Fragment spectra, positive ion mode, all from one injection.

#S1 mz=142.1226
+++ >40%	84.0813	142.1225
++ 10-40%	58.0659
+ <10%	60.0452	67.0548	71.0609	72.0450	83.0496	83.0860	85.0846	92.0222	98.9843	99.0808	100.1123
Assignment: C8H16NO+; most likely C8H15NO as [M+H]+. No structure assigned. RT = 6.1 min.
Peak assignments: 142.1225 = C8H16NO+ (precursor) | 84.0813 = C5H10N+ (loss of C3H6O) | 83.0860 = C6H11+ (loss of C2H5NO) | 72.0450 = C3H6NO+ (loss of C5H10) | 60.0452 = C2H6NO+ (loss of C6H10) | 58.0659 = C3H8N+ (loss of C5H8O)

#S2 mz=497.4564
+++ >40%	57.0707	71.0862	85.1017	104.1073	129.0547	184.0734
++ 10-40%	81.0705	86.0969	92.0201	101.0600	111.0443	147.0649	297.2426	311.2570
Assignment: Low-mass fragments fit 129.0547 C6H9O3+, 111.0443 C6H7O2+, 104.1073 C5H14NO+, 101.0600 C5H9O2+, 86.0969 C5H12N+, 85.1017 C6H13+, 81.0705 C6H9+, 71.0862 C5H11+. Formula: undetermined. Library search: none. RT = 6.1 min

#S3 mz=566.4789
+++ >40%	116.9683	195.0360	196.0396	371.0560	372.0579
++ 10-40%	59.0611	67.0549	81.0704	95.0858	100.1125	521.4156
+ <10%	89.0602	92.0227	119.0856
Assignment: Low-mass fragments fit 119.0856 C9H11+, 100.1125 C6H14N+, 95.0858 C7H11+, 89.0602 C4H9O2+, 81.0704 C6H9+, 67.0549 C5H7+, 59.0611 C2H7N2+. Formula: undetermined. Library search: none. RT = 6.1 min

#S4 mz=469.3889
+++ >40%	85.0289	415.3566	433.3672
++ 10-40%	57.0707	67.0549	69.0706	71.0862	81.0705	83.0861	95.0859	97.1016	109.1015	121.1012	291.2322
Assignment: Tentative composition C28H53O5+. A better scan would help confirm this. RT = 6.1 min.
Peak assignments: 121.1012 = C9H13+ | 109.1015 = C8H13+ | 97.1016 = C7H13+ | 95.0859 = C7H11+ | 85.0289 = C4H5O2+ | 83.0861 = C6H11+ | 81.0705 = C6H9+ | 71.0862 = C5H11+ | 69.0706 = C5H9+ | 67.0549 = C5H7+ | 57.0707 = C4H9+

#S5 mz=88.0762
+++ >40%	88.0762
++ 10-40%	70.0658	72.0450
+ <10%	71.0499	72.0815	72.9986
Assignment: C4H10NO+; most likely C4H9NO as [M+H]+. No structure assigned. RT = 6.1 min.
Peak assignments: 88.0762 = C4H10NO+ (precursor) | 72.0450 = C3H6NO+ (loss of CH4) | 70.0658 = C4H8N+ (loss of H2O)

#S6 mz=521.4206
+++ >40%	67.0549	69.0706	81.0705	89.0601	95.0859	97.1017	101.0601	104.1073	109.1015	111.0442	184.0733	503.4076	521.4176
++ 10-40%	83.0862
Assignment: Low-mass fragments fit 111.0442 C6H7O2+, 109.1015 C8H13+, 104.1073 C5H14NO+, 101.0601 C5H9O2+, 97.1017 C7H13+, 95.0859 C7H11+, 89.0601 C4H9O2+, 83.0862 C6H11+, 81.0705 C6H9+, 69.0706 C5H9+, 67.0549 C5H7+. Formula: undetermined. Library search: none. RT = 6.1 min

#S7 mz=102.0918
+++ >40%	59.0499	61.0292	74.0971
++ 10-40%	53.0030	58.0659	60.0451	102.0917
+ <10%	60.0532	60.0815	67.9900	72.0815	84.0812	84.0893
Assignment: Tentative composition C5H12NO+. RT = 6.2 min.
Peak assignments: 102.0917 = C5H12NO+ (precursor) | 84.0812 = C5H10N+ (loss of H2O) | 74.0971 = C4H12N+ (loss of CO) | 72.0815 = C4H10N+ (loss of CH2O) | 60.0451 = C2H6NO+ (loss of C3H6) | 59.0499 = C3H7O+ (loss of C2H5N) | 58.0659 = C3H8N+ (loss of C2H4O)

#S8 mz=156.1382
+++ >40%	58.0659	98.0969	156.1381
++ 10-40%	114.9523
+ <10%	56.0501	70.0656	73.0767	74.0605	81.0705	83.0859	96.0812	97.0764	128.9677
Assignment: [M+H]+ of C9H17NO; best candidate, uncertain: Triacetonamine, CC1(C)CC(=O)CC(C)(C)N1. RT = 6.2 min.
Ranked candidates for C9H17NO [M+H]+: 0.66 Triacetonamine, CC1(C)CC(=O)CC(C)(C)N1 | 0.34 something else
Peak assignments: 156.1381 = C9H18NO+ (precursor) | 98.0969 = C6H12N+ (loss of C3H6O) | 96.0812 = C6H10N+ (loss of C3H8O) | 83.0859 = C6H11+ (loss of C3H7NO) | 58.0659 = C3H8N+ (loss of C6H10O)

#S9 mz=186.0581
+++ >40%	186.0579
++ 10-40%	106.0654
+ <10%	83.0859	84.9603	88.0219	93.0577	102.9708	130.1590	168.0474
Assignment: Tentative composition C8H12NO2S+. RT = 6.2 min.
Peak assignments: 186.0579 = C8H12NO2S+ (precursor) | 168.0474 = C8H10NOS+ (loss of H2O) | 106.0654 = C7H8N+ (loss of CH4O2S) | 93.0577 = C6H7N+• | 88.0219 = C3H6NS+ (loss of C5H6O2) | 83.0859 = C6H11+ (loss of C2HNO2S)

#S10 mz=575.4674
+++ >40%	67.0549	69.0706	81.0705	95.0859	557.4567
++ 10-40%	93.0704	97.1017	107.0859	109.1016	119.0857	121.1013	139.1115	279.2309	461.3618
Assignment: Tentative composition C36H63O5+. RT = 6.2 min.
Peak assignments: 557.4567 = C36H61O4+ (loss of H2O) | 139.1115 = C9H15O+ | 121.1013 = C9H13+ | 119.0857 = C9H11+ | 109.1016 = C8H13+ | 107.0859 = C8H11+ | 97.1017 = C7H13+ | 95.0859 = C7H11+ | 93.0704 = C7H9+ | 81.0705 = C6H9+ | 69.0706 = C5H9+ | 67.0549 = C5H7+

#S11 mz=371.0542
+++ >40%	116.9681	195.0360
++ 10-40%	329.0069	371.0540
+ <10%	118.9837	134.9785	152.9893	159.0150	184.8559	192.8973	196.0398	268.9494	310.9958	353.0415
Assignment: Reads as metal adduct ion. RT = 6.2 min

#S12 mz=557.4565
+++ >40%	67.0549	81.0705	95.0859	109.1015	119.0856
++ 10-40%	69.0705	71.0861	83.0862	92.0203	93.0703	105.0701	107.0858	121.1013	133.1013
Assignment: Ranked ion formulas (unconfirmed): C36H61O4+ (84% of fragment height). If C36H61O4+: peaks explained: 133.1013 C10H13+, 121.1013 C9H13+, 119.0856 C9H11+, 109.1015 C8H13+, 107.0858 C8H11+, 105.0701 C8H9+, 95.0859 C7H11+, 93.0703 C7H9+, 83.0862 C6H11+, 81.0705 C6H9+, 71.0861 C5H11+, 69.0705 C5H9+, 67.0549 C5H7+. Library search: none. RT = 6.2 min

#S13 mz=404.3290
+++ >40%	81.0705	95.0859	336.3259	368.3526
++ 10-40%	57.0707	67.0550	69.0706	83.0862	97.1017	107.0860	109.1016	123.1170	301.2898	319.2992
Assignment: Tentative composition C23H47ClNO2+. RT = 6.2 min.
Peak assignments: 368.3526 = C23H46NO2+ (loss of HCl) | 336.3259 = C22H42NO+ (loss of CH5ClO) | 123.1170 = C9H15+ | 109.1016 = C8H13+ | 107.0860 = C8H11+ | 97.1017 = C7H13+ | 95.0859 = C7H11+ | 83.0862 = C6H11+ | 81.0705 = C6H9+ | 69.0706 = C5H9+ | 67.0550 = C5H7+ | 57.0707 = C4H9+

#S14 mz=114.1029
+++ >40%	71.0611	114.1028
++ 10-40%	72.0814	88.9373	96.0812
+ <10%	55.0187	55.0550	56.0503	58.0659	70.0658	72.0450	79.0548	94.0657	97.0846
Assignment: C5H12N3+; most likely C5H11N3 as [M+H]+. No structure assigned. RT = 6.3 min.
Peak assignments: 114.1028 = C5H12N3+ (precursor) | 72.0814 = C4H10N+ (loss of CH2N2) | 71.0611 = C3H7N2+ (loss of C2H5N) | 70.0658 = C4H8N+ (loss of CH4N2) | 58.0659 = C3H8N+ (loss of C2H4N2)

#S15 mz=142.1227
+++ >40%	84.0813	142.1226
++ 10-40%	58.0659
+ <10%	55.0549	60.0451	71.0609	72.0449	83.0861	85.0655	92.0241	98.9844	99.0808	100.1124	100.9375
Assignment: C8H16NO+; most likely C8H15NO as [M+H]+. No structure assigned. RT = 6.3 min.
Peak assignments: 142.1226 = C8H16NO+ (precursor) | 100.1124 = C6H14N+ (loss of C2H2O) | 84.0813 = C5H10N+ (loss of C3H6O) | 83.0861 = C6H11+ (loss of C2H5NO) | 72.0449 = C3H6NO+ (loss of C5H10) | 60.0451 = C2H6NO+ (loss of C6H10) | 58.0659 = C3H8N+ (loss of C5H8O)

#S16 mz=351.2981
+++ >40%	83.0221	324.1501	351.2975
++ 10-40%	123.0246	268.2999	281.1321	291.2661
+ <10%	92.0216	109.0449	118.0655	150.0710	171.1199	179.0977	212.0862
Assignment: Low-mass fragments fit 118.0655 C8H8N+. Formula: undetermined. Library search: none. RT = 6.3 min

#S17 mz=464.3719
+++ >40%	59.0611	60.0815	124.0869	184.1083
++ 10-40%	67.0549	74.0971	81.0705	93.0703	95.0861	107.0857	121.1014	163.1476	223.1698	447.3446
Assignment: Tentative composition C28H50NO4+. A better scan would help confirm this. RT = 6.3 min.
Peak assignments: 223.1698 = C14H23O2+ | 163.1476 = C12H19+ | 121.1014 = C9H13+ | 107.0857 = C8H11+ | 95.0861 = C7H11+ | 93.0703 = C7H9+ | 81.0705 = C6H9+ | 74.0971 = C4H12N+ | 67.0549 = C5H7+ | 60.0815 = C3H10N+

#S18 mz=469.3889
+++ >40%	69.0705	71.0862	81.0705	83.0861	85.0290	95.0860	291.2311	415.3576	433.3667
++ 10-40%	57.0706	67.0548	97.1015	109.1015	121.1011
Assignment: Tentative composition C28H53O5+. A better scan would help confirm this. RT = 6.3 min.
Peak assignments: 415.3576 = C28H47O2+ (loss of 3 H2O) | 121.1011 = C9H13+ | 109.1015 = C8H13+ | 97.1015 = C7H13+ | 95.0860 = C7H11+ | 85.0290 = C4H5O2+ | 83.0861 = C6H11+ | 81.0705 = C6H9+ | 71.0862 = C5H11+ | 69.0705 = C5H9+ | 67.0548 = C5H7+ | 57.0706 = C4H9+

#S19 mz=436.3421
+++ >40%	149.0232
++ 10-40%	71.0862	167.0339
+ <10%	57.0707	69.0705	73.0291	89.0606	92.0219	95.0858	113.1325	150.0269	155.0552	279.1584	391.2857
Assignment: C26H46NO4+; most likely C26H42O4 as [M+NH4]+. No structure assigned. RT = 6.3 min.
Ranked candidates for C26H42O4 [M+NH4]+: 0.11 Dinonyl phthalate, CCCCCCCCCOC(=O)c1ccccc1C(=O)OCCCCCCCCC | 0.05 Octyl decyl phthalate, CCCCCCCCCCOC(=O)c1ccccc1C(=O)OCCCCCCCC | 0.04 1-O-heptyl 2-O-undecyl benzene-1,2-dicarboxylate, CCCCCCCCCCCOC(=O)c1ccccc1C(=O)OCCCCCCC | 0.03 bis(2-ethylheptyl) benzene-1,2-dicarboxylate, CCCCCC(CC)COC(=O)c1ccccc1C(=O)OCC(CC)CCCCC | 0.77 something else
Peak assignments: 167.0339 = C8H7O4+ | 149.0232 = C8H5O3+ | 71.0862 = C5H11+ | 57.0707 = C4H9+

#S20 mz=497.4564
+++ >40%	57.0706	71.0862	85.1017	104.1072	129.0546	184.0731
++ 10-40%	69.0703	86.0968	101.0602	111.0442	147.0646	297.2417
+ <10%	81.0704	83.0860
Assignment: Low-mass fragments fit 129.0546 C6H9O3+, 111.0442 C6H7O2+, 104.1072 C5H14NO+, 101.0602 C5H9O2+, 86.0968 C5H12N+, 85.1017 C6H13+, 83.0860 C6H11+, 81.0704 C6H9+, 71.0862 C5H11+, 69.0703 C5H9+. Formula: undetermined. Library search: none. RT = 6.3 min

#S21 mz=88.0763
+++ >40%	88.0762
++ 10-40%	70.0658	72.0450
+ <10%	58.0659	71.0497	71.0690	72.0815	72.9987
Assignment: C4H10NO+; most likely C4H9NO as [M+H]+. No structure assigned. RT = 6.3 min.
Peak assignments: 88.0762 = C4H10NO+ (precursor) | 72.0450 = C3H6NO+ (loss of CH4) | 70.0658 = C4H8N+ (loss of H2O)

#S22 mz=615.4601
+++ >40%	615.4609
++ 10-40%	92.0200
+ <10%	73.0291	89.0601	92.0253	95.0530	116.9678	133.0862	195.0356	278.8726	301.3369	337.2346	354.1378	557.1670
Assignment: Tentative composition C36H64NaO6+. A better scan would help confirm this. RT = 6.3 min

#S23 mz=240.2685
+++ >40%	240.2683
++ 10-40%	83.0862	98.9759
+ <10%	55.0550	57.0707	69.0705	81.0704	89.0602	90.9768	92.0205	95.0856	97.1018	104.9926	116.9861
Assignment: Ion formula C16H34N+; adduct and structure open. RT = 6.3 min.
Peak assignments: 240.2683 = C16H34N+ (precursor) | 97.1018 = C7H13+ (loss of C9H21N) | 95.0856 = C7H11+ (loss of C9H23N) | 83.0862 = C6H11+ (loss of C10H23N) | 81.0704 = C6H9+ (loss of C10H25N) | 69.0705 = C5H9+ (loss of C11H25N) | 57.0707 = C4H9+ (loss of C12H25N) | 55.0550 = C4H7+ (loss of C12H27N)

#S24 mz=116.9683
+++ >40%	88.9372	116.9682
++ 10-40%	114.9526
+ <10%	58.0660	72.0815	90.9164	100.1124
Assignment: Reads as inorganic or metal-containing ion. RT = 6.3 min

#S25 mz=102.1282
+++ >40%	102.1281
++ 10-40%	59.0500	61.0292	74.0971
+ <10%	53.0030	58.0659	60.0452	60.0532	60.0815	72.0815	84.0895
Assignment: Tentative composition C6H16N+. RT = 6.3 min

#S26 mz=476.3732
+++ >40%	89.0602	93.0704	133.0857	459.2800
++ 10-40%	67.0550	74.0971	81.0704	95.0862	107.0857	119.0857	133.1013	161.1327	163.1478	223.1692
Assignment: Tentative composition C29H50NO4+. RT = 6.4 min.
Peak assignments: 223.1692 = C14H23O2+ | 163.1478 = C12H19+ | 161.1327 = C12H17+ | 133.1013 = C10H13+ | 119.0857 = C9H11+ | 107.0857 = C8H11+ | 95.0862 = C7H11+ | 93.0704 = C7H9+ | 81.0704 = C6H9+ | 67.0550 = C5H7+

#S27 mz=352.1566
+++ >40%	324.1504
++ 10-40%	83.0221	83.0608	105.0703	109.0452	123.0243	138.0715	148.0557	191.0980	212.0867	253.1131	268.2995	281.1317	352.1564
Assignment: Low-mass fragments fit 105.0703 C8H9+, 83.0608 C4H7N2+. Formula: undetermined. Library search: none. RT = 6.4 min

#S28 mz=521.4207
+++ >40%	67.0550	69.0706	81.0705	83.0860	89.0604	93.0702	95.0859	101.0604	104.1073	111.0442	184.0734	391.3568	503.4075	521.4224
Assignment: Low-mass fragments fit 111.0442 C6H7O2+, 104.1073 C5H14NO+, 101.0604 C5H9O2+, 95.0859 C7H11+, 93.0702 C7H9+, 89.0604 C4H9O2+, 83.0860 C6H11+, 81.0705 C6H9+, 69.0706 C5H9+. Formula: undetermined. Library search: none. RT = 6.4 min

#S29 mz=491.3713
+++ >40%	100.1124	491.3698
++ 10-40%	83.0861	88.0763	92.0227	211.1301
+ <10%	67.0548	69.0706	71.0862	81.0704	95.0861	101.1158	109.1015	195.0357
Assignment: Low-mass fragments fit 100.1124 C6H14N+, 95.0861 C7H11+, 88.0763 C4H10NO+, 83.0861 C6H11+, 71.0862 C5H11+, 69.0706 C5H9+, 67.0548 C5H7+. Formula: undetermined. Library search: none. RT = 6.4 min

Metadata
Organism or sample type: Homo sapiens
Instrument: Q-Exactive MS
Study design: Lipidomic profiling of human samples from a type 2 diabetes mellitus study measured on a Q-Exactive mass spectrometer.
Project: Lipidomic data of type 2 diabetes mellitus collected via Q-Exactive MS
Keywords: metabolomics
Accession: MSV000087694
